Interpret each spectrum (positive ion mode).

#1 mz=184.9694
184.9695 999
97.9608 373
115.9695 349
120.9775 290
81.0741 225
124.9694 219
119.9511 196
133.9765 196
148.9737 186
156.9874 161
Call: Reads as inorganic or metal-containing ion. A better scan would help confirm this. It comes off at 65 s.

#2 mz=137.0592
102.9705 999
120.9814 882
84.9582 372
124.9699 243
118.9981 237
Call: Tentative composition C8H9O2+. Much of the strong signal is not assigned to this ion. It comes off at 67 s.

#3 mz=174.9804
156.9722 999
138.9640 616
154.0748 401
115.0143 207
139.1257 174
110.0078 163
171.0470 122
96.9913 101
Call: Reads as inorganic or metal-containing ion. A better scan would help confirm this. It comes off at 67 s.

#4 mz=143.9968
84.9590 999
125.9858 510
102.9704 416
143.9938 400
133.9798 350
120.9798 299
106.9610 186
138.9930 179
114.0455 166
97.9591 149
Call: Reads as inorganic or metal-containing ion. It comes off at 67 s.

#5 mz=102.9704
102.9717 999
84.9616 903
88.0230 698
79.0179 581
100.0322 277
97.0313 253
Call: Reads as inorganic or metal-containing ion. A better scan would help confirm this. It comes off at 69 s.

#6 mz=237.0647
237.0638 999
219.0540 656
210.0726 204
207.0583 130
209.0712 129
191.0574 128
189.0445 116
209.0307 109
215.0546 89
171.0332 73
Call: Tentative composition C14H9N2O2+. A better scan would help confirm this. It comes off at 70 s.
Peak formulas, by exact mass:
- 209.0712: C13H9N2O+ (loss of CO)
- 237.0638: C14H9N2O2+ (precursor)

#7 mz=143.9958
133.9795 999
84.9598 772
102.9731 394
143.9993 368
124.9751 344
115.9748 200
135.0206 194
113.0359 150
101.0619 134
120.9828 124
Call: Reads as inorganic or metal-containing ion. It comes off at 70 s.

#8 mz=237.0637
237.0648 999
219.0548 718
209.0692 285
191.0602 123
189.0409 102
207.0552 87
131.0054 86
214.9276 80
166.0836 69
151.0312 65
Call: Reads as metal adduct ion. It comes off at 72 s.

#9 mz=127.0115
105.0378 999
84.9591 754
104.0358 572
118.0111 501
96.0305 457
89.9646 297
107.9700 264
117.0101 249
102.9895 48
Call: Reads as inorganic or metal-containing ion. A better scan would help confirm this. It comes off at 72 s.

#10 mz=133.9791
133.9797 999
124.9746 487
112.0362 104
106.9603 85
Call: Reads as inorganic or metal-containing ion. A better scan would help confirm this. It comes off at 72 s.

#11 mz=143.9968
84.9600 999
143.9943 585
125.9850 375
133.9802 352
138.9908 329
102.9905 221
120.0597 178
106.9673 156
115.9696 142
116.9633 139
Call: Reads as inorganic or metal-containing ion. A better scan would help confirm this. It comes off at 73 s.

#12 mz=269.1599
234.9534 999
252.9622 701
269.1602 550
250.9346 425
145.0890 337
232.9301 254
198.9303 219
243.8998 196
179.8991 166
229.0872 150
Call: Tentative composition C11H25O7+. A better scan would help confirm this. Much of the strong signal is not assigned to this ion. It comes off at 73 s.

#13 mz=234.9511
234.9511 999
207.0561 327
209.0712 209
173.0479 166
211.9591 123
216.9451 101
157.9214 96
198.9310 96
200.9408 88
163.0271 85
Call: Reads as inorganic or metal-containing ion. A better scan would help confirm this. It comes off at 75 s.

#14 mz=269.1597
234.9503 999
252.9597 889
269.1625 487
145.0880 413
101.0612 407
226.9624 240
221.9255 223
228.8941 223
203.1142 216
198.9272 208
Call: Tentative composition C11H25O7+. A better scan would help confirm this. Much of the strong signal is not assigned to this ion. It comes off at 75 s.

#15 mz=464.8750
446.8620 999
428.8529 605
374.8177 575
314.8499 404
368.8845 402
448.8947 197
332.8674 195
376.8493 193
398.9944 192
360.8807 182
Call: Precursor loses H2O to 446.8620, 2 H2O to 428.8529. It comes off at 75 s.

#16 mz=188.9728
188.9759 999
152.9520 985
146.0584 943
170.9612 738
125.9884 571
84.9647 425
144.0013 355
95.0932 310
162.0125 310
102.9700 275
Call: Reads as inorganic or metal-containing ion. A better scan would help confirm this. It comes off at 78 s.

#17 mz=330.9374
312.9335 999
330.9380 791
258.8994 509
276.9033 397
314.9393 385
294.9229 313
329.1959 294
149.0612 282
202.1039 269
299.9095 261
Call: Precursor loses 3 H2O to 276.9033. It comes off at 78 s.

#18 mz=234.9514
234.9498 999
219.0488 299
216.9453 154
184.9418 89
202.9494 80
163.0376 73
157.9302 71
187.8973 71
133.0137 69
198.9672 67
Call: Reads as inorganic or metal-containing ion. A better scan would help confirm this. It comes off at 79 s.

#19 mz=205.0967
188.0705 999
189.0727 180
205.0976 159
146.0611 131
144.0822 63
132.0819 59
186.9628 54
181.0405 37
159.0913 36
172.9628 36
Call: Likely Tryptophan, NC(Cc1c[nH]c2ccccc12)C(=O)O (C11H12N2O2, [M+H]+). Class: Indoles and derivatives. A better scan would help confirm this. It comes off at 79 s.
Peak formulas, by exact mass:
- 132.0819: C9H10N+ (loss of C2H3NO2)
- 144.0822: C10H10N+ (loss of CH3NO2)
- 146.0611: C9H8NO+ (loss of C2H5NO)
- 188.0705: C11H10NO2+ (loss of NH3)
- 205.0976: C11H13N2O2+ (precursor)
Ranked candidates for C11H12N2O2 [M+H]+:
- Tryptophan, NC(Cc1c[nH]c2ccccc12)C(=O)O (72%)
- other (28%)

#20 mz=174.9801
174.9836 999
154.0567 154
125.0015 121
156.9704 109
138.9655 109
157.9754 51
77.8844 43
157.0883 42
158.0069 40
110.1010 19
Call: Reads as inorganic or metal-containing ion. A better scan would help confirm this. It comes off at 79 s.

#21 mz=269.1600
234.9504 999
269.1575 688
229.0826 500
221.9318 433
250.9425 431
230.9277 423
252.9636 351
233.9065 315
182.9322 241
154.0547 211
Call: Tentative composition C11H25O7+. A better scan would help confirm this. Much of the strong signal is not assigned to this ion. It comes off at 79 s.

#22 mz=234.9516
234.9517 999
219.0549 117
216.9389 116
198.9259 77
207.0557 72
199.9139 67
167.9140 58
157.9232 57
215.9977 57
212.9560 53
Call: Reads as inorganic or metal-containing ion. A better scan would help confirm this. It comes off at 80 s.

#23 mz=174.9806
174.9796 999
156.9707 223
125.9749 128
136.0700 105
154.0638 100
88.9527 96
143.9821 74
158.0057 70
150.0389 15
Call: Reads as inorganic or metal-containing ion. A better scan would help confirm this. It comes off at 80 s.

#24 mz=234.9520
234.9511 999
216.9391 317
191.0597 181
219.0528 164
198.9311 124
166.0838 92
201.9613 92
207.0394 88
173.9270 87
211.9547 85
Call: Reads as inorganic or metal-containing ion. A better scan would help confirm this. It comes off at 82 s.

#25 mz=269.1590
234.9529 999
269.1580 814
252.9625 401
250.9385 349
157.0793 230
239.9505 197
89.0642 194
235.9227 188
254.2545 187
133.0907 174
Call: Tentative composition C11H25O7+. A better scan would help confirm this. Much of the strong signal is not assigned to this ion. It comes off at 82 s.

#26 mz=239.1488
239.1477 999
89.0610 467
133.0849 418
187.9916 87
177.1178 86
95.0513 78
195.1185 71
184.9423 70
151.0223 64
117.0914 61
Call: Likely pentaethylene glycol, OCCOCCOCCOCCOCCO (C10H22O6, [M+H]+). Class: Organooxygen compounds. A better scan would help confirm this. It comes off at 84 s.
Peak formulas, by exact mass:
- 89.0610: C4H9O2+ (loss of C6H14O4)
- 117.0914: C6H13O2+ (loss of C4H10O4)
- 133.0849: C6H13O3+ (loss of C4H10O3)
- 239.1477: C10H23O6+ (precursor)
Ranked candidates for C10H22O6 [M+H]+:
- pentaethylene glycol, OCCOCCOCCOCCOCCO (74%)
- other (26%)

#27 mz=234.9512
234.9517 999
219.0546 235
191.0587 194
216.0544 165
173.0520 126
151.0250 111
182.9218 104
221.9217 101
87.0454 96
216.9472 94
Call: Reads as inorganic or metal-containing ion. A better scan would help confirm this. It comes off at 84 s.

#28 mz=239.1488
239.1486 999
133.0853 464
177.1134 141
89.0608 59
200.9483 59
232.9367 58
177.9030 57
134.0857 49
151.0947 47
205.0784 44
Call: Likely pentaethylene glycol, OCCOCCOCCOCCOCCO (C10H22O6, [M+H]+). Class: Organooxygen compounds. A better scan would help confirm this. It comes off at 85 s.
Peak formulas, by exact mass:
- 89.0608: C4H9O2+ (loss of C6H14O4)
- 133.0853: C6H13O3+ (loss of C4H10O3)
- 177.1134: C8H17O4+ (loss of C2H6O2)
- 239.1486: C10H23O6+ (precursor)
Ranked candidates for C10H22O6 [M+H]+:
- pentaethylene glycol, OCCOCCOCCOCCOCCO (86%)
- other (14%)

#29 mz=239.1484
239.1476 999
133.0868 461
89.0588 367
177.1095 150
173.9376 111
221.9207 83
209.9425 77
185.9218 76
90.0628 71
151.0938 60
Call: Tentatively pentaethylene glycol, OCCOCCOCCOCCOCCO (C10H22O6, [M+H]+). It comes off at 86 s.

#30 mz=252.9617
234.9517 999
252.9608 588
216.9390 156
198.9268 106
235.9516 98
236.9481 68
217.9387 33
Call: Reads as inorganic or metal-containing ion. It comes off at 86 s.

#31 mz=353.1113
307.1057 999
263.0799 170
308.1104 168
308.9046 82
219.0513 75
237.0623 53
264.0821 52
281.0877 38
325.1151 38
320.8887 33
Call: Tentative composition C19H17N2O5+. A better scan would help confirm this. It comes off at 87 s.
Peak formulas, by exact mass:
- 263.0799: C16H11N2O2+ (loss of C3H6O3)
- 307.1057: C18H15N2O3+ (loss of CH2O2)

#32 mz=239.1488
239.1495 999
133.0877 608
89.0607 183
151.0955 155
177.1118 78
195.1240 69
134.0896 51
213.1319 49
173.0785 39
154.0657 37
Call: Likely pentaethylene glycol, OCCOCCOCCOCCOCCO (C10H22O6, [M+H]+). Class: Organooxygen compounds. A better scan would help confirm this. It comes off at 87 s.
Peak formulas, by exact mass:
- 89.0607: C4H9O2+ (loss of C6H14O4)
- 133.0877: C6H13O3+ (loss of C4H10O3)
- 151.0955: C6H15O4+ (loss of C4H8O2)
- 177.1118: C8H17O4+ (loss of C2H6O2)
- 195.1240: C8H19O5+ (loss of C2H4O)
- 239.1495: C10H23O6+ (precursor)
Ranked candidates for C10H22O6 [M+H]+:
- pentaethylene glycol, OCCOCCOCCOCCOCCO (86%)
- other (14%)

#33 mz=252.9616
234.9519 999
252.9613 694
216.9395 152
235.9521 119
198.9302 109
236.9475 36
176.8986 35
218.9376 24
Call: Reads as inorganic or metal-containing ion. It comes off at 87 s.

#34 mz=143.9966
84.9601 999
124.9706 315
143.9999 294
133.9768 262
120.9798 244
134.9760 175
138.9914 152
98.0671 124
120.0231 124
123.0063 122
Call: Reads as inorganic or metal-containing ion. It comes off at 88 s.

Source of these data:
Organism or sample type: Homo sapiens
Mass spectrometer: maXis
Extract: ethanol-water 1:1
Clinical group: healthy
Material: facial skin swab
Method: C18 reverse phase, ESI positive, maXis
Data set: Shiseido skin samples
